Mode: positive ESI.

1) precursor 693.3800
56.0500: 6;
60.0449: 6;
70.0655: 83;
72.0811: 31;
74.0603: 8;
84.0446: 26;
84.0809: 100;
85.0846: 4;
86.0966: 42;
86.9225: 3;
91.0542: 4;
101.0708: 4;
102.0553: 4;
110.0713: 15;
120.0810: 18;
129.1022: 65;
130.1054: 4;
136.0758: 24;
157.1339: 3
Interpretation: Small ions: 136.0758 C8H10NO+, 129.1022 C6H13N2O+, 120.0810 C8H10N+, 110.0713 C5H8N3+, 86.0966 C5H12N+, 84.0809 C5H10N+, 84.0446 C4H6NO+, 74.0603 C3H8NO+, 72.0811 C4H10N+, 70.0655 C4H8N+, 60.0449 C2H6NO+, 56.0500 C3H6N+. Formula candidates: C32H57N2O14+, score 0.22. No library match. tR 3.4 min.

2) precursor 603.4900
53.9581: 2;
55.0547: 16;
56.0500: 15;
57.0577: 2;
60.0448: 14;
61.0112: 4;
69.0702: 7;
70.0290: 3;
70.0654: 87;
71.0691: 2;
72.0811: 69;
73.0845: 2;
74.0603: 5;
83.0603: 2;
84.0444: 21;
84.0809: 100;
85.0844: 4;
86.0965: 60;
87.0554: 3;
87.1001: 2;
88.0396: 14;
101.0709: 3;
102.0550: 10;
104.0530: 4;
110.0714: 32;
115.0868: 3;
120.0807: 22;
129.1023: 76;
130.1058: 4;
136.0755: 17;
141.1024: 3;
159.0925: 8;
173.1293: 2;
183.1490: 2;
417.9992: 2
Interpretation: Small ions: 136.0755 C8H10NO+, 129.1023 C6H13N2O+, 120.0807 C8H10N+, 110.0714 C5H8N3+, 102.0550 C4H8NO2+, 88.0396 C3H6NO2+, 86.0965 C5H12N+, 84.0809 C5H10N+, 84.0444 C4H6NO+, 72.0811 C4H10N+, 70.0654 C4H8N+, 69.0702 C5H9+, 60.0448 C2H6NO+, 56.0500 C3H6N+, 55.0547 C4H7+. Formula candidates: C40H63N2O2+, score 0.11. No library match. tR 3.2 min.

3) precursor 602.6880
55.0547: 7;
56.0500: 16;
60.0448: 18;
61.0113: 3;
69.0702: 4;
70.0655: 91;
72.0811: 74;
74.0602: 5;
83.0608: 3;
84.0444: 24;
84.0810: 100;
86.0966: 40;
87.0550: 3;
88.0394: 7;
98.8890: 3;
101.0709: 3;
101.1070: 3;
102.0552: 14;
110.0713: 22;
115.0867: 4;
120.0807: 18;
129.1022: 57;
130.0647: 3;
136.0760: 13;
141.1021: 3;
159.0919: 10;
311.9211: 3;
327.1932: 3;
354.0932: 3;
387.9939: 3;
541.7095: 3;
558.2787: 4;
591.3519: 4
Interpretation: Small ions: 159.0919 C10H11N2+, 136.0760 C8H10NO+, 129.1022 C6H13N2O+, 120.0807 C8H10N+, 110.0713 C5H8N3+, 102.0552 C4H8NO2+, 88.0394 C3H6NO2+, 86.0966 C5H12N+, 84.0810 C5H10N+, 84.0444 C4H6NO+, 72.0811 C4H10N+, 70.0655 C4H8N+, 60.0448 C2H6NO+, 56.0500 C3H6N+, 55.0547 C4H7+. No confident formula. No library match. tR 3.2 min.

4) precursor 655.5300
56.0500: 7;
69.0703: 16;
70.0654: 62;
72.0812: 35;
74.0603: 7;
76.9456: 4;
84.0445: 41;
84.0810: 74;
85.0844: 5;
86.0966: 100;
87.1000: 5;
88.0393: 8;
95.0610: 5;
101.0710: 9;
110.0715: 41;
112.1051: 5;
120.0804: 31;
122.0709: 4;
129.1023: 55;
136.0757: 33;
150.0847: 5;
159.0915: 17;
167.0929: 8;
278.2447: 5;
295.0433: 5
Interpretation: Small ions: 167.0929 C7H11N4O+, 159.0915 C10H11N2+, 136.0757 C8H10NO+, 129.1023 C6H13N2O+, 120.0804 C8H10N+, 110.0715 C5H8N3+, 101.0710 C4H9N2O+, 95.0610 C5H7N2+, 88.0393 C3H6NO2+, 86.0966 C5H12N+, 84.0810 C5H10N+, 84.0445 C4H6NO+, 74.0603 C3H8NO+, 72.0812 C4H10N+, 70.0654 C4H8N+, 69.0703 C5H9+, 56.0500 C3H6N+. No confident formula. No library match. tR 3.4 min.

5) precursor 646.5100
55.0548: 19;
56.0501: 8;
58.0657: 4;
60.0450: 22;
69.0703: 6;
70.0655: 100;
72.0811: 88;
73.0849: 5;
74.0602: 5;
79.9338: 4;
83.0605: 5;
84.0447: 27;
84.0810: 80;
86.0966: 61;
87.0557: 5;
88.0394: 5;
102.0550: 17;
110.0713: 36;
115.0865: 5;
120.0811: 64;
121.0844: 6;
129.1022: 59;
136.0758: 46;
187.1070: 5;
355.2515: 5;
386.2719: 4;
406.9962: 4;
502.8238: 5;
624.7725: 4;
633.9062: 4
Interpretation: Small ions: 136.0758 C8H10NO+, 129.1022 C6H13N2O+, 120.0811 C8H10N+, 110.0713 C5H8N3+, 102.0550 C4H8NO2+, 88.0394 C3H6NO2+, 86.0966 C5H12N+, 84.0810 C5H10N+, 84.0447 C4H6NO+, 74.0602 C3H8NO+, 72.0811 C4H10N+, 70.0655 C4H8N+, 69.0703 C5H9+, 60.0450 C2H6NO+, 56.0501 C3H6N+, 55.0548 C4H7+. No confident formula. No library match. tR 3.9 min.

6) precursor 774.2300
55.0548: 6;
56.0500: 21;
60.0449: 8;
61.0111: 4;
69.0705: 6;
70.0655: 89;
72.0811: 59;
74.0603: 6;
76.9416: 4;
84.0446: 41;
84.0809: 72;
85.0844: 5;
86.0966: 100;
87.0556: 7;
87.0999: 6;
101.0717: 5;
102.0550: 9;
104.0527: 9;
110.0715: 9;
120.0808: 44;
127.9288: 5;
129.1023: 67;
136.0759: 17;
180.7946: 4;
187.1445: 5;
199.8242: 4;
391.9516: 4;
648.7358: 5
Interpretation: Small ions: 136.0759 C8H10NO+, 129.1023 C6H13N2O+, 120.0808 C8H10N+, 110.0715 C5H8N3+, 102.0550 C4H8NO2+, 87.0556 C3H7N2O+, 86.0966 C5H12N+, 84.0809 C5H10N+, 84.0446 C4H6NO+, 74.0603 C3H8NO+, 72.0811 C4H10N+, 70.0655 C4H8N+, 69.0705 C5H9+, 60.0449 C2H6NO+, 56.0500 C3H6N+, 55.0548 C4H7+. No confident formula. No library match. tR 3.7 min.

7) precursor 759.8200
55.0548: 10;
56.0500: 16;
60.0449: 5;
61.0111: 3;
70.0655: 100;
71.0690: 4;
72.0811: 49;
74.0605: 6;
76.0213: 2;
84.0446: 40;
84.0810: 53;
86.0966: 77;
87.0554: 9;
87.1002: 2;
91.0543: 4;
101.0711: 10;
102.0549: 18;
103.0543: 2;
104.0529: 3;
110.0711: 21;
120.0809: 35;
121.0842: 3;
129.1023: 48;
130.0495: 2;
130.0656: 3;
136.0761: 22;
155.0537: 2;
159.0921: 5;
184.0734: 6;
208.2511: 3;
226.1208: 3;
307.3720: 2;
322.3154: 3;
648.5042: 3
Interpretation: Small ions: 159.0921 C10H11N2+, 136.0761 C8H10NO+, 129.1023 C6H13N2O+, 120.0809 C8H10N+, 110.0711 C5H8N3+, 102.0549 C4H8NO2+, 101.0711 C4H9N2O+, 87.0554 C3H7N2O+, 86.0966 C5H12N+, 84.0810 C5H10N+, 84.0446 C4H6NO+, 74.0605 C3H8NO+, 72.0811 C4H10N+, 70.0655 C4H8N+, 56.0500 C3H6N+, 55.0548 C4H7+. No confident formula. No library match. tR 4.2 min.

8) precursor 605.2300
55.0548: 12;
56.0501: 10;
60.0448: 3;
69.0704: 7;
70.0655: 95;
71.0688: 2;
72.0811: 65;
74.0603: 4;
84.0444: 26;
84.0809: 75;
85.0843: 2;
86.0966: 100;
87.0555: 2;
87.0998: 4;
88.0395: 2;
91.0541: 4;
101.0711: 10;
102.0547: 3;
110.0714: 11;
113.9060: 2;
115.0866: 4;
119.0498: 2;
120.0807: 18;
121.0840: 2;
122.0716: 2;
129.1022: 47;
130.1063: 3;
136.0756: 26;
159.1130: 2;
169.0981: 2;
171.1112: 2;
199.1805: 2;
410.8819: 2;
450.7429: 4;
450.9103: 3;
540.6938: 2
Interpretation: Small ions: 136.0756 C8H10NO+, 129.1022 C6H13N2O+, 120.0807 C8H10N+, 110.0714 C5H8N3+, 101.0711 C4H9N2O+, 86.0966 C5H12N+, 84.0809 C5H10N+, 84.0444 C4H6NO+, 72.0811 C4H10N+, 70.0655 C4H8N+, 69.0704 C5H9+, 56.0501 C3H6N+, 55.0548 C4H7+. Formula candidates: C24H37N4O14+, score 0.19. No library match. tR 4.0 min.

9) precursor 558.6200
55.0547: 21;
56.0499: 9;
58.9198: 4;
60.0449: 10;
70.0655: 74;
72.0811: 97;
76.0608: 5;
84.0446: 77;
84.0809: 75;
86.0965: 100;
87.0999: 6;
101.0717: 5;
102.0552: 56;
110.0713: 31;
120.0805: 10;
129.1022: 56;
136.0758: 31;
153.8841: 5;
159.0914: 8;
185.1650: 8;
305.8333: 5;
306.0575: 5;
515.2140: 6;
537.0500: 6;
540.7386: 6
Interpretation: Small ions: 159.0914 C10H11N2+, 136.0758 C8H10NO+, 129.1022 C6H13N2O+, 120.0805 C8H10N+, 110.0713 C5H8N3+, 102.0552 C4H8NO2+, 86.0965 C5H12N+, 84.0809 C5H10N+, 84.0446 C4H6NO+, 72.0811 C4H10N+, 70.0655 C4H8N+, 60.0449 C2H6NO+, 56.0499 C3H6N+, 55.0547 C4H7+. No confident formula. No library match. tR 3.2 min.

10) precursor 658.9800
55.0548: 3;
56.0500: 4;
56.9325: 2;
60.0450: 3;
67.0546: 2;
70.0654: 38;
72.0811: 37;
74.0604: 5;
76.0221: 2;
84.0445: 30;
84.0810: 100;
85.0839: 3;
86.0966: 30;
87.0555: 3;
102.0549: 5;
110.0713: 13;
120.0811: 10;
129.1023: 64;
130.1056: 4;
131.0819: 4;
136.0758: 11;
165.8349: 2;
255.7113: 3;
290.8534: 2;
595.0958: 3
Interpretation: Small ions: 136.0758 C8H10NO+, 129.1023 C6H13N2O+, 120.0811 C8H10N+, 110.0713 C5H8N3+, 86.0966 C5H12N+, 84.0810 C5H10N+, 84.0445 C4H6NO+, 74.0604 C3H8NO+, 72.0811 C4H10N+, 70.0654 C4H8N+. No confident formula. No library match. tR 3.3 min.

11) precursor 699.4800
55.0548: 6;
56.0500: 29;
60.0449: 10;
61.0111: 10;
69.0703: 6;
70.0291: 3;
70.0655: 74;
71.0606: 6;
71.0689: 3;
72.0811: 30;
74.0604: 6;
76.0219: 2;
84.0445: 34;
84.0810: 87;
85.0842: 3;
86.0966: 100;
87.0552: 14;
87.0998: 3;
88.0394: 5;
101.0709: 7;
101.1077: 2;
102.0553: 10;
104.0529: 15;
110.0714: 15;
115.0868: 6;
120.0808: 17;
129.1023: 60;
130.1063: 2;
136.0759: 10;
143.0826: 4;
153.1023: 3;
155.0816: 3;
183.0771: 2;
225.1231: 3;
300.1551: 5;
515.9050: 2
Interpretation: Small ions: 136.0759 C8H10NO+, 129.1023 C6H13N2O+, 120.0808 C8H10N+, 115.0868 C5H11N2O+, 110.0714 C5H8N3+, 102.0553 C4H8NO2+, 101.0709 C4H9N2O+, 88.0394 C3H6NO2+, 87.0552 C3H7N2O+, 86.0966 C5H12N+, 84.0810 C5H10N+, 84.0445 C4H6NO+, 74.0604 C3H8NO+, 72.0811 C4H10N+, 71.0606 C3H7N2+, 70.0655 C4H8N+, 69.0703 C5H9+, 60.0449 C2H6NO+, 56.0500 C3H6N+, 55.0548 C4H7+. Formula candidates: C38H63N6O6+, score 0.08. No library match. tR 3.9 min.

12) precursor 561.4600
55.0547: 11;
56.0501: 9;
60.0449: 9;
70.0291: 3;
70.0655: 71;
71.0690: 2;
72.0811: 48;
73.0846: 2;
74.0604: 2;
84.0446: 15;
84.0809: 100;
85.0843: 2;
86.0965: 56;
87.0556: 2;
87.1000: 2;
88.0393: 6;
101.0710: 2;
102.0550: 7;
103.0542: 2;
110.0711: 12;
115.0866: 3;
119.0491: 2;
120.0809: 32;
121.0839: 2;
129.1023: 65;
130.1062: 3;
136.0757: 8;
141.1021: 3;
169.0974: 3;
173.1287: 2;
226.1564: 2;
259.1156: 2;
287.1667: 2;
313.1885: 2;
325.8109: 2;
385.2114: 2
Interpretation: Small ions: 136.0757 C8H10NO+, 129.1023 C6H13N2O+, 120.0809 C8H10N+, 110.0711 C5H8N3+, 102.0550 C4H8NO2+, 88.0393 C3H6NO2+, 86.0965 C5H12N+, 84.0809 C5H10N+, 84.0446 C4H6NO+, 72.0811 C4H10N+, 70.0655 C4H8N+, 60.0449 C2H6NO+, 56.0501 C3H6N+, 55.0547 C4H7+. Formula candidates: C34H61N2O4+, score 0.23. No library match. tR 3.5 min.

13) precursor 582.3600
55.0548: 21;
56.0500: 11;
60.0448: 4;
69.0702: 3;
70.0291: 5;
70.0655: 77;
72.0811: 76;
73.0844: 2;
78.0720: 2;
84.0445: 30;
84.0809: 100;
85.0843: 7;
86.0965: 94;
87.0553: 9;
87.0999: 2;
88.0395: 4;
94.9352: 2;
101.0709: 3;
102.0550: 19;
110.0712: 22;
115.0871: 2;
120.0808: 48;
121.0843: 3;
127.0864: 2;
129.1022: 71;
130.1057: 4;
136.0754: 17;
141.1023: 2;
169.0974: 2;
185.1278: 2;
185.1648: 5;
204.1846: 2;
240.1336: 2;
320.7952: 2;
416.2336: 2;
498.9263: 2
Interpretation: Small ions: 129.1022 C6H13N2O+, 120.0808 C8H10N+, 110.0712 C5H8N3+, 102.0550 C4H8NO2+, 87.0553 C3H7N2O+, 86.0965 C5H12N+, 84.0809 C5H10N+, 84.0445 C4H6NO+, 72.0811 C4H10N+, 70.0655 C4H8N+, 56.0500 C3H6N+, 55.0548 C4H7+. No confident formula. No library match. tR 3.5 min.

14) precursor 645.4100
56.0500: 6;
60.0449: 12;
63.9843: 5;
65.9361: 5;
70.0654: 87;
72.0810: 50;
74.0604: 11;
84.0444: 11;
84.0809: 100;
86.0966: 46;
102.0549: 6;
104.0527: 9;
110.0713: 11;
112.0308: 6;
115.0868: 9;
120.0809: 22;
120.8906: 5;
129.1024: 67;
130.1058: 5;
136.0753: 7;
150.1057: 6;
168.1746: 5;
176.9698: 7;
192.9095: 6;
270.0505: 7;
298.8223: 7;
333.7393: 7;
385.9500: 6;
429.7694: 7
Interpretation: Small ions: 168.1746 C11H22N+, 129.1024 C6H13N2O+, 120.0809 C8H10N+, 115.0868 C5H11N2O+, 110.0713 C5H8N3+, 102.0549 C4H8NO2+, 86.0966 C5H12N+, 84.0809 C5H10N+, 84.0444 C4H6NO+, 74.0604 C3H8NO+, 72.0810 C4H10N+, 70.0654 C4H8N+, 60.0449 C2H6NO+, 56.0500 C3H6N+. No confident formula. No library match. tR 3.2 min.

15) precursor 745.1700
55.0548: 6 C4H7+;
56.0500: 9 C3H6N+;
60.0449: 2;
69.0703: 11 C5H9+;
70.0290: 6 C3H4NO+;
70.0655: 40 C4H8N+;
72.0811: 43 C4H10N+;
73.0846: 2;
74.0604: 3;
76.0218: 6;
84.0446: 24 C4H6NO+;
84.0810: 58 C5H10N+;
86.0966: 100 C5H12N+;
87.0554: 28 C3H7N2O+;
87.1000: 3;
88.0395: 2;
91.0545: 3;
101.0711: 3;
102.0551: 8 C4H8NO2+;
104.0529: 2;
110.0715: 13 C5H8N3+;
113.0702: 2;
119.0496: 3;
120.0811: 13 C8H10N+;
124.0396: 2;
129.1023: 55 C6H13N2O+;
130.1065: 2;
136.0758: 28 C8H10NO+;
136.1462: 2;
143.1180: 4;
171.1131: 3;
173.1288: 2;
199.8138: 2;
460.5354: 2
Interpretation: Tentative composition C33H43Br2N6O4+. Confidence 0.52. tR 3.9 min.

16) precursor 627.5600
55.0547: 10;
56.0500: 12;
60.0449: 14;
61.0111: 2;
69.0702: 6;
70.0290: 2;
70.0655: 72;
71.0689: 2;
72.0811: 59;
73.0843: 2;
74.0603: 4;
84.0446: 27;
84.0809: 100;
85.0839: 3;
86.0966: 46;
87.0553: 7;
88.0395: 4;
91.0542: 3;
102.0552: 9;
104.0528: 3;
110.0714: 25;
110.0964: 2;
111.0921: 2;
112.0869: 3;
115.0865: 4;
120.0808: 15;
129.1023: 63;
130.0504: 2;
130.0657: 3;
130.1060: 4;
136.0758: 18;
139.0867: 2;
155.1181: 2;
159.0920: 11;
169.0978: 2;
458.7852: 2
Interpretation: Small ions: 159.0920 C10H11N2+, 136.0758 C8H10NO+, 129.1023 C6H13N2O+, 120.0808 C8H10N+, 110.0714 C5H8N3+, 102.0552 C4H8NO2+, 87.0553 C3H7N2O+, 86.0966 C5H12N+, 84.0809 C5H10N+, 84.0446 C4H6NO+, 72.0811 C4H10N+, 70.0655 C4H8N+, 69.0702 C5H9+, 60.0449 C2H6NO+, 56.0500 C3H6N+, 55.0547 C4H7+. Formula candidates: C36H75N4O2S+, score 0.10. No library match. tR 3.2 min.

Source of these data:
Organism or sample type: Mus musculus
Mass spectrometer: Q Exactive
Preparation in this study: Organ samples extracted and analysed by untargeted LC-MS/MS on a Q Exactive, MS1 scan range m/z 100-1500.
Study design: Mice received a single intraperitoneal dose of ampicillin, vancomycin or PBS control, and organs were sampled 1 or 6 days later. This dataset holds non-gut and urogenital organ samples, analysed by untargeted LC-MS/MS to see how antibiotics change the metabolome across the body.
Run details: sex: female; material: thymus
Study: ABX 3D Mouse Plates 22-28
MassIVE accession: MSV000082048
